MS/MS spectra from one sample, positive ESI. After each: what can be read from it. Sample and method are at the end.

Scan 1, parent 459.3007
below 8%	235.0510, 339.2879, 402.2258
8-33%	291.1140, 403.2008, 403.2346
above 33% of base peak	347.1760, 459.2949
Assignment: Tentative formulas, best first: C28H44O3P+ 0.13. Retention 29.3 min.

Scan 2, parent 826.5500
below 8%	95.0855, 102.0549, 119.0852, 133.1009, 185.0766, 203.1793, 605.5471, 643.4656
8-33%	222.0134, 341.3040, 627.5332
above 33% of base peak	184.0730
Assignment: Fragments with one fitting formula: 102.0549 C4H8NO2+, 95.0855 C7H11+. Retention 32.3 min.

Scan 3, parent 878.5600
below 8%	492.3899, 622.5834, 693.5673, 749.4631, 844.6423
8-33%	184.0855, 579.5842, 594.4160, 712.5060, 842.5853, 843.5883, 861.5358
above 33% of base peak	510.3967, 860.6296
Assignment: Mass differences fit NH3 to 861.5358, HCl to 842.5853. Retention 24.6 min.

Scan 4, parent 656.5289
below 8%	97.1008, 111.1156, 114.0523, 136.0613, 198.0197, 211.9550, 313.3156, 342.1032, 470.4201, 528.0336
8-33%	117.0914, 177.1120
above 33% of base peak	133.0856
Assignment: Main product ions: 117.0914 C6H13O2+, 97.1008 C7H13+. [M+NH4]+ of C34H70O10; a weak lead is CCCCCCCCCCCCCCCCOCCOCCOCCOCCOCCOCCOCCOCCOCCO or something close to it. Class: Organooxygen compounds. Confidence 0.61. Retention 23.2 min.
Chance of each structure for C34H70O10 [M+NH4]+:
  CCCCCCCCCCCCCCCCOCCOCCOCCOCCOCCOCCOCCOCCOCCO (61%)
  other (39%)

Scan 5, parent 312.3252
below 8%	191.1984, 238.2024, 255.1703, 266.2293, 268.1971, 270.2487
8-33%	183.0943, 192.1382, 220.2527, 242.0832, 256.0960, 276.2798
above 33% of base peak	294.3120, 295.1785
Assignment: Best ion formula, uncertain: C20H42NO+. Retention 28.8 min.

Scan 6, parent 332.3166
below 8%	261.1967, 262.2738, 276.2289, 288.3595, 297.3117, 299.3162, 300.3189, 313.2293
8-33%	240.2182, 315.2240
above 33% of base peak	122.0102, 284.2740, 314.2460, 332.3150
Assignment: Best ion formula, uncertain: C19H42NO3+. A better scan would help confirm this. Much of the strong signal is not assigned to this ion. Retention 23.8 min.

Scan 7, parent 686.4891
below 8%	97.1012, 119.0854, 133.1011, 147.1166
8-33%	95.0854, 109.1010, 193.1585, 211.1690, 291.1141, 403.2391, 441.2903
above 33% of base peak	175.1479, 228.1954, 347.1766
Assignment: Fragments with one fitting formula: 133.1011 C10H13+, 109.1010 C8H13+, 95.0854 C7H11+. Tentative formulas, best first: C41H69NO5P+ 0.34. Retention 26.3 min.

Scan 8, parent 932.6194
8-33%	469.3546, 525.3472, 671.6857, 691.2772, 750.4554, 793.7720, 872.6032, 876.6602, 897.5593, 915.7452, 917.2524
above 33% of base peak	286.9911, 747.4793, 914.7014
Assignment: Peaks explained: 872.6032 C47H87NO11P+, 750.4554 C37H69NO12P+, 747.4793 C39H72O11P+. Best ion formula, uncertain: C49H91NO13P+. Much of the strong signal is not assigned to this ion. Retention 29.1 min.

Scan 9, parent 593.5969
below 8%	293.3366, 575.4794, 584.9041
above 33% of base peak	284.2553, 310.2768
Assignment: Best ion formula, uncertain: C38H77N2O2+. A better scan would help confirm this. Retention 25.4 min.

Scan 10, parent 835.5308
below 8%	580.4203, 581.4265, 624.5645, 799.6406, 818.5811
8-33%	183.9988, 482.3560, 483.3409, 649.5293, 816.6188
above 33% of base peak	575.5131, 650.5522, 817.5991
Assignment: Best ion formula, uncertain: C43H80O13P+. A better scan would help confirm this. Retention 24.8 min.

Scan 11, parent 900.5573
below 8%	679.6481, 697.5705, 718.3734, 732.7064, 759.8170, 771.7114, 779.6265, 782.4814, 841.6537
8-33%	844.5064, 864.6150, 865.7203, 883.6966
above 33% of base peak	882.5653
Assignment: Best ion formula, uncertain: C47H83NO13P+. Another ion of the same compound would help confirm this. Much of the strong signal is not assigned to this ion. Retention 24.1 min.

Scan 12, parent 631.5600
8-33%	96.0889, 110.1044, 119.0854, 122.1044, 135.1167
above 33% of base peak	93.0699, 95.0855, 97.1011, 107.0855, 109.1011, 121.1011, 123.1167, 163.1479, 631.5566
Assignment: Fragments with one fitting formula: 109.1011 C8H13+, 95.0855 C7H11+, 93.0699 C7H9+. Tentative formulas, best first: C36H75N2O6+ 0.44. Retention 27.4 min.

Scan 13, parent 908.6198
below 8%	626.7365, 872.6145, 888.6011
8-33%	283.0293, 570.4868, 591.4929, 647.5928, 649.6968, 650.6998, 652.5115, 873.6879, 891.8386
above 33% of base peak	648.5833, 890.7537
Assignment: Best ion formula, uncertain: C47H91NO13P+. Retention 29.6 min.

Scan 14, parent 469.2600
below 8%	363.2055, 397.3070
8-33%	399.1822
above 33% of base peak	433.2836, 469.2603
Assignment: Mass differences fit HCl to 433.2836. Tentative formulas, best first: C28H38ClN2O2+ 0.23. Retention 27.3 min.

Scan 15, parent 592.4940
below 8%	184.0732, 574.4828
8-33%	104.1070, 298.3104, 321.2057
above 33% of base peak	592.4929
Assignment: Mass differences fit H2O to 574.4828. Tentative formulas, best first: C36H66NO5+ 0.89. The first would be C36H65NO5 as [M+H]+. Under C36H66NO5+: fragment formulas: 298.3104 C19H40NO+, 104.1070 C5H14NO+. Retention 30.3 min.

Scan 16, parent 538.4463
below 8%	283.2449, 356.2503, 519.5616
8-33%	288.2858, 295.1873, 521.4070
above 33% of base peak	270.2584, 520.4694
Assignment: Best ion formula, uncertain: C32H60NO5+. A better scan would help confirm this. Retention 26.8 min.

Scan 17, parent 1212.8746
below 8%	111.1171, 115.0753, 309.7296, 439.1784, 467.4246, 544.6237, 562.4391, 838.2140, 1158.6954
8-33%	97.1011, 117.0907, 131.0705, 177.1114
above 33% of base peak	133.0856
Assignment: Assigned ions: 177.1114 C8H17O4+, 133.0856 C6H13O3+, 131.0705 C6H11O3+, 117.0907 C6H13O2+. Ion C60H126NO22+, likely [M+NH4]+ of C60H122O22; structure open. Confidence 0.86. Retention 23.4 min.
Chance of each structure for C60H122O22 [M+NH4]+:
  CCCCCCCCCCCCCCCCCCOCCOCCOCCOCCOCCOCCOCCOCCOCCOCCOCCOCCOCCOCCOCCOCCOCCOCCOCCOCCOCCO (49%)
  other (51%)

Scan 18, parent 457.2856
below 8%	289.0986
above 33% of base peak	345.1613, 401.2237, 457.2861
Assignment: Mass differences fit C4H8 to 401.2237. Peaks explained: 401.2237 C24H34O3P+, 345.1613 C20H26O3P+, 289.0986 C16H18O3P+. Ion C28H42O3P+, likely [M+H]+ of C28H41O3P; structure open. Confidence 0.71. Retention 26.8 min.
Chance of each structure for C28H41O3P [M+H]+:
  CC(C)(C)c1cc(C(C)(C)C)c2op(O)oc3c(C(C)(C)C)cc(C(C)(C)C)cc3c2c1 (27%)
  other (73%)

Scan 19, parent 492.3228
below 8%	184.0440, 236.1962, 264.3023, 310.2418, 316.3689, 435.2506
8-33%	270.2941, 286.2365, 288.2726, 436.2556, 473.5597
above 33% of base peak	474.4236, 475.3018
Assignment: Best ion formula, uncertain: C28H47NO4P+. Another ion of the same compound would help confirm this. Retention 30.9 min.

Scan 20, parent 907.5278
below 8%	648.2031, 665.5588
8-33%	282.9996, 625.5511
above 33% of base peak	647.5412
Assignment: Probably PI 40:8, C49H79O13P, as [M+H]+. A better scan would help confirm this. Confidence 0.75. Retention 24.8 min.

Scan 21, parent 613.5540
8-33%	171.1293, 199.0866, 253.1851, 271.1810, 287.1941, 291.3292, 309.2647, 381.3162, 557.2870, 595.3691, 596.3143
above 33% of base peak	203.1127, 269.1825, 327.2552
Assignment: Best ion formula, uncertain: C41H73O3+. Another ion of the same compound would help confirm this. Much of the strong signal is not assigned to this ion. Retention 28.1 min.

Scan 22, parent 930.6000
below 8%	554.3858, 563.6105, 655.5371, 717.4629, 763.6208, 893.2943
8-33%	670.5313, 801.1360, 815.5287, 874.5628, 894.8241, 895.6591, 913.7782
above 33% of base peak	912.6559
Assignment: Best ion formula, uncertain: C49H89NO13P+. Another ion of the same compound would help confirm this. Much of the strong signal is not assigned to this ion. Retention 28.3 min.

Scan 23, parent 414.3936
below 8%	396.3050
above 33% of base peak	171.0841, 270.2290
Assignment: Ion formula C25H52NO3+; adduct and structure open. A better scan would help confirm this. Much of the strong signal is not assigned to this ion. Retention 29.9 min.

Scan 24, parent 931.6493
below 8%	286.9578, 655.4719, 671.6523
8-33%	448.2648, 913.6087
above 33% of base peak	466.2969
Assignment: Best ion formula, uncertain: C46H97N2O12P2+. Another ion of the same compound would help confirm this. Retention 23.7 min.

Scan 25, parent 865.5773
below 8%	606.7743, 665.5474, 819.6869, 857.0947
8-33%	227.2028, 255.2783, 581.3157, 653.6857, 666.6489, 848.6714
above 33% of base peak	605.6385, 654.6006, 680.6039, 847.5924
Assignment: Best ion formula, uncertain: C45H86O13P+. Another ion of the same compound would help confirm this. Retention 29.5 min.

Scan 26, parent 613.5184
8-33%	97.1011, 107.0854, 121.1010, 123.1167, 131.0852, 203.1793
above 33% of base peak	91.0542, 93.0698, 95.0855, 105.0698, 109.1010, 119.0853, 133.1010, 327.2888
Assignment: Peaks explained: 327.2888 C20H39O3+, 119.0853 C9H11+, 95.0855 C7H11+. Best ion formula, uncertain: C40H69O4+. Retention 25.6 min.

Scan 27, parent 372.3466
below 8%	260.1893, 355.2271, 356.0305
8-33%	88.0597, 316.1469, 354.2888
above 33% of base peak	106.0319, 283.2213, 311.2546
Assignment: Best ion formula, uncertain: C22H46NO3+. Much of the strong signal is not assigned to this ion. Retention 23.8 min.

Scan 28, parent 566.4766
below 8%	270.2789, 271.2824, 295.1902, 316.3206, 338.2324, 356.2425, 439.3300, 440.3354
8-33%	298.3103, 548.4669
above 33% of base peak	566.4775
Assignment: Mass differences fit H2O to 548.4669. Best ion formula, uncertain: C34H64NO5+. A better scan would help confirm this. Confidence 0.81. Retention 30.3 min.

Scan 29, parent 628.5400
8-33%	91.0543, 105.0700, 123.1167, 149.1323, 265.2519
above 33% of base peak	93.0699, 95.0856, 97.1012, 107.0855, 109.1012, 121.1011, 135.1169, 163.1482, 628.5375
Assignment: Fragments with one fitting formula: 121.1011 C9H13+, 95.0856 C7H11+, 93.0699 C7H9+. Tentative formulas, best first: C39H70N3O3+ 0.22. Retention 25.5 min.

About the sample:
Organism: Homo sapiens
Mass spectrometer: LTQ Orbitrap Velos
Preparation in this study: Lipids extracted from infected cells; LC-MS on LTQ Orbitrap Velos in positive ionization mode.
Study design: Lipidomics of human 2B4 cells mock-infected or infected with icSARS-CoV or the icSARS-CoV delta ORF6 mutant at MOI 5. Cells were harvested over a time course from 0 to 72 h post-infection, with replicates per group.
This injection: treatment: mock infection; material: cells; time: 0 h post-infection; dose: MOI 5; method: lipidomics, positive ionization, LTQ Orbitrap Velos; strain: 2B4
Study: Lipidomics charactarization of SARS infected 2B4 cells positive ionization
